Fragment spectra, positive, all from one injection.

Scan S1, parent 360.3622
[75.943]=0.7 [76.100]=0.6 [80.992]=0.7 [87.046]=3.6 [90.977]=1.0 [91.055]=44.3 [C7H7+] [92.059]=5.2 [100.930]=0.9 [105.034]=2.6 [107.969]=1.0 [119.086]=1.2 [120.989]=0.8 [131.071]=1.5 [163.075]=9.1 [164.080]=1.5 [180.870]=0.7 [192.128]=0.8 [268.299]=25.6 [C18H38N+] [269.308]=4.9 [345.223]=0.9 [360.362]=100.0 [precursor]
-> [M]+ of C25H46N: Cetalkonium, CCCCCCCCCCCCCCCC[N+](C)(C)Cc1ccccc1, or an isomer much like it. Class: Benzene and substituted derivatives. A better scan would help confirm this. RT = 463 s.
Ranked candidates for C25H46N [M]+: Cetalkonium, CCCCCCCCCCCCCCCC[N+](C)(C)Cc1ccccc1, p=0.90 | something else, p=0.10

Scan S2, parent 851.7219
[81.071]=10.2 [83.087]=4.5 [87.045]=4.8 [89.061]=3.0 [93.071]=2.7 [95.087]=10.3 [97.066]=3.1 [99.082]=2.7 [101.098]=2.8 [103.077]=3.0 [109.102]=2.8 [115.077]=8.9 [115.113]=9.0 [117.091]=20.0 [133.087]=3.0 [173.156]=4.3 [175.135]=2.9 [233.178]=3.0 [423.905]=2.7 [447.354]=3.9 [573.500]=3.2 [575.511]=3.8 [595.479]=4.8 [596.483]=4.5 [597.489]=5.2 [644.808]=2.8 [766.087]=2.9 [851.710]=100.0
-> By mass alone: 117.091 C6H13O2+, 109.102 C8H13+. RT = 434 s

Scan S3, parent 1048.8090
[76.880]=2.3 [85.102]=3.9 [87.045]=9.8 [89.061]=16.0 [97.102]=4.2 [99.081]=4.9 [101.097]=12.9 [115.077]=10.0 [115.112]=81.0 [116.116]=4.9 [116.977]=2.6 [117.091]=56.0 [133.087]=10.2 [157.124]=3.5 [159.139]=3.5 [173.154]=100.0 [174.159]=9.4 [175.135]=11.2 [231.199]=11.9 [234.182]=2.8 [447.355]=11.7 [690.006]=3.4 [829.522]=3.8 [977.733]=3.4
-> By mass alone: 117.091 C6H13O2+, 115.112 C7H15O+. RT = 369 s

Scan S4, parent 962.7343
[87.045]=2.5 [89.060]=2.2 [97.065]=1.1 [97.102]=3.7 [99.081]=3.4 [101.096]=12.1 [C6H13O+] [115.076]=4.7 [C6H11O2+] [115.112]=69.2 [C7H15O+] [116.115]=4.7 [117.091]=41.5 [C6H13O2+] [118.095]=2.5 [133.086]=1.2 [157.122]=1.7 [159.138]=3.2 [173.154]=100.0 [C10H21O2+] [174.157]=10.2 [175.133]=8.3 [C9H19O3+] [231.195]=11.0 [C13H27O3+] [232.200]=1.7 [233.174]=4.2 [C12H25O4+] [289.238]=1.4 [311.295]=1.6 [447.346]=3.9 [448.350]=1.4 [962.728]=1.3 [precursor]
-> Tentative composition C49H104NO16+. RT = 360 s.
Ranked candidates for C49H100O16 [M+NH4]+: CCCCOCC(C)OCC(C)OCC(C)OCC(C)OCC(C)OCC(C)OCC(C)OCC(C)OCC(C)OCC(C)OCC(C)OCC(C)OCC(C)OCC(C)OCC(C)O (in silico), p=0.13 | something else, p=0.87

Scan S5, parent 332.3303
[89.061]=1.4 [89.983]=1.4 [90.978]=2.1 [91.055]=45.4 [C7H7+] [92.059]=2.7 [105.035]=1.6 [149.060]=50.0 [150.065]=6.4 [240.268]=23.4 [C16H34N+] [241.275]=3.2 [332.331]=100.0 [precursor]
-> Ion formula C23H42N+; adduct and structure open. RT = 446 s

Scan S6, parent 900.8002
[78.956]=4.1 [81.071]=8.8 [83.087]=8.3 [85.102]=6.5 [C6H13+] [87.045]=27.0 [89.060]=100.0 [90.090]=4.7 [95.087]=10.8 [C7H11+] [97.066]=8.1 [97.103]=6.1 [109.102]=7.0 [113.061]=6.1 [C6H9O2+] [115.076]=5.2 [C6H11O2+] [117.092]=31.8 [121.101]=6.2 [C9H13+] [133.086]=48.5 [171.935]=5.3 [175.134]=5.5 [177.115]=21.6 [222.998]=4.8 [472.755]=5.6 [485.978]=6.6 [540.000]=5.3
-> Tentative composition C57H106NO6+. RT = 404 s

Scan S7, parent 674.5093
[81.071]=2.6 [83.086]=3.4 [85.102]=22.2 [C6H13+] [87.045]=10.6 [C4H7O2+] [89.060]=100.0 [C4H9O2+] [90.064]=4.8 [93.070]=2.2 [95.086]=3.6 [97.102]=5.4 [C7H13+] [99.117]=3.2 [107.086]=3.8 [109.101]=3.4 [117.091]=8.0 [C6H13O2+] [119.086]=2.2 [121.102]=2.3 [125.096]=3.4 [131.070]=3.5 [133.086]=55.4 [C6H13O3+] [134.089]=3.6 [155.179]=2.6 [175.096]=2.3 [177.112]=19.4 [C8H17O4+] [221.138]=3.1 [243.232]=6.0 [C15H31O2+] [287.258]=3.0 [447.347]=2.3 [657.484]=2.5 [674.510]=2.4 [precursor]
-> [M+NH4]+ of C33H68O12; a weak lead is CCCCCCCCCCCOCCOCCOCCOCCOCCOCCOCCOCCOCCOCCOCCO or something close to it. Class: Organooxygen compounds. RT = 321 s.
Ranked candidates for C33H68O12 [M+NH4]+: CCCCCCCCCCCOCCOCCOCCOCCOCCOCCOCCOCCOCCOCCOCCO, p=0.61 | something else, p=0.39

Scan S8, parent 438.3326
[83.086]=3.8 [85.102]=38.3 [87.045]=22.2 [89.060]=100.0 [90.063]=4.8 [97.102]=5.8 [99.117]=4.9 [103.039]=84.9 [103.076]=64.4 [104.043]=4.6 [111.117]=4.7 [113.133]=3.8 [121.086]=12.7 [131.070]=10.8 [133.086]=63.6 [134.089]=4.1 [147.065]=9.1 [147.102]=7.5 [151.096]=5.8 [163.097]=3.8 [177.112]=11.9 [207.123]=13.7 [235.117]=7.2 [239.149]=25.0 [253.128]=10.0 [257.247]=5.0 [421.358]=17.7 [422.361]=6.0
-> By mass alone: 147.102 C7H15O3+, 133.086 C6H13O3+, 131.070 C6H11O3+, 121.086 C5H13O3+, 103.076 C5H11O2+, 103.039 C4H7O3+, 97.102 C7H13+, 89.060 C4H9O2+, 87.045 C4H7O2+, 85.102 C6H13+. RT = 332 s

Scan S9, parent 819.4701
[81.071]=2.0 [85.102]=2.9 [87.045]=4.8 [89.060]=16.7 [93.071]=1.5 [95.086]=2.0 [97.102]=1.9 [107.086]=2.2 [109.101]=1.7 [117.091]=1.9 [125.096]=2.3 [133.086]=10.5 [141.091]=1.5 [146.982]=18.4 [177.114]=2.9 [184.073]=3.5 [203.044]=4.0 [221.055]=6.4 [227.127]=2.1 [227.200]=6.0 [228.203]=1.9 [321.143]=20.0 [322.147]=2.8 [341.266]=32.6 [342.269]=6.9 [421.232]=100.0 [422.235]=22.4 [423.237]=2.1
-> By mass alone: 133.086 C6H13O3+, 89.060 C4H9O2+. RT = 320 s

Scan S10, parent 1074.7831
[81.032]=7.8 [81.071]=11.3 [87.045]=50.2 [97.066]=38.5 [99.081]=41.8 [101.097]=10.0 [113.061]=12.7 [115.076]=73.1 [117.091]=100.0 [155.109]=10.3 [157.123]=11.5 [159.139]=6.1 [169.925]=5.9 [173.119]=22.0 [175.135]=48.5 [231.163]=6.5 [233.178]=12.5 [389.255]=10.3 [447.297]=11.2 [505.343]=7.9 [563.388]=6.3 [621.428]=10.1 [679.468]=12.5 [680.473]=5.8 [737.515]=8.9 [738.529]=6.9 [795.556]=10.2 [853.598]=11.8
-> By mass alone: 117.091 C6H13O2+, 115.076 C6H11O2+, 99.081 C6H11O+, 97.066 C6H9O+, 87.045 C4H7O2+. RT = 434 s

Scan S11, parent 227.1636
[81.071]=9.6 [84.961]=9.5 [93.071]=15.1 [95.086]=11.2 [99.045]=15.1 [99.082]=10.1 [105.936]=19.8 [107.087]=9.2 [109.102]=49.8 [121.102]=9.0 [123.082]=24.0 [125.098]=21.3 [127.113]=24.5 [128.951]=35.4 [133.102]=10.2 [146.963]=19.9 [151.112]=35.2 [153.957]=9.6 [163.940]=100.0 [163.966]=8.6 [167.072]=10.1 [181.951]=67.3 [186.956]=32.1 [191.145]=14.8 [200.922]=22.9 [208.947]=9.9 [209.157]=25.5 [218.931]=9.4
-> Tentative composition C13H23O3+. Some main peaks are unassigned, so the spectrum may be mixed. RT = 486 s

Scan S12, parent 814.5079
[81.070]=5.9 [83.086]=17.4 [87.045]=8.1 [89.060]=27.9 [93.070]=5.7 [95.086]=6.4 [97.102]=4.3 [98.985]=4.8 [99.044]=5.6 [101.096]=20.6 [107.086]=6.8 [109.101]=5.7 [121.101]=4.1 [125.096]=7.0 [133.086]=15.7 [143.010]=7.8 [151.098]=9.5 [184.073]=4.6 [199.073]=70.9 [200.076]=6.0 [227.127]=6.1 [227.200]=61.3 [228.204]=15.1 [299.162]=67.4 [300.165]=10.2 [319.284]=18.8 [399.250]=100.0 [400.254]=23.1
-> By mass alone: 133.086 C6H13O3+, 109.101 C8H13+, 107.086 C8H11+, 101.096 C6H13O+, 99.044 C5H7O2+, 95.086 C7H11+, 93.070 C7H9+, 89.060 C4H9O2+, 87.045 C4H7O2+, 83.086 C6H11+, 81.070 C6H9+. RT = 320 s

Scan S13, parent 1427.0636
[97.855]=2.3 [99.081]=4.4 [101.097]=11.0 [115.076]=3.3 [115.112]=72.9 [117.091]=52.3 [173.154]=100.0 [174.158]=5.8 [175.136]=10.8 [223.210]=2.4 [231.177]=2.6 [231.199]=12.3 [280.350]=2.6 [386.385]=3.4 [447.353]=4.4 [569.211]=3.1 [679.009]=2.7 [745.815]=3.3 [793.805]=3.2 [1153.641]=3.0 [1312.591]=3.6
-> By mass alone: 117.091 C6H13O2+, 115.112 C7H15O+. RT = 449 s

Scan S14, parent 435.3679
[83.086]=2.8 [85.102]=20.8 [C6H13+] [87.045]=5.0 [89.060]=100.0 [90.064]=3.9 [97.102]=5.1 [C7H13+] [99.117]=2.5 [107.070]=6.4 [C4H11O3+] [111.117]=2.2 [113.134]=1.3 [117.091]=3.0 [133.086]=43.3 [134.089]=2.4 [151.096]=5.7 [C6H15O4+] [177.112]=9.8 [195.123]=27.1 [C8H19O5+] [196.128]=1.8 [239.149]=3.7 [285.279]=2.1 [391.341]=11.4 [C22H47O5+] [392.345]=3.1 [419.373]=17.3 [420.378]=2.9
-> [M+H]+ of C24H50O6; a weak lead is CCCCCCCCCCCCCCOCCOCCOCCOCCOCCO or something close to it. Class: Organooxygen compounds. RT = 361 s.
Ranked candidates for C24H50O6 [M+H]+: CCCCCCCCCCCCCCOCCOCCOCCOCCOCCO, p=0.56 | something else, p=0.44

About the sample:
Source: Homo sapiens
Mass spectrometer: Q Exactive
Preparation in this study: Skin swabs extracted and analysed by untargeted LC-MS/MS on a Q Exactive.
This injection: material: skin swab
Project: MS Person Group 2
Tags: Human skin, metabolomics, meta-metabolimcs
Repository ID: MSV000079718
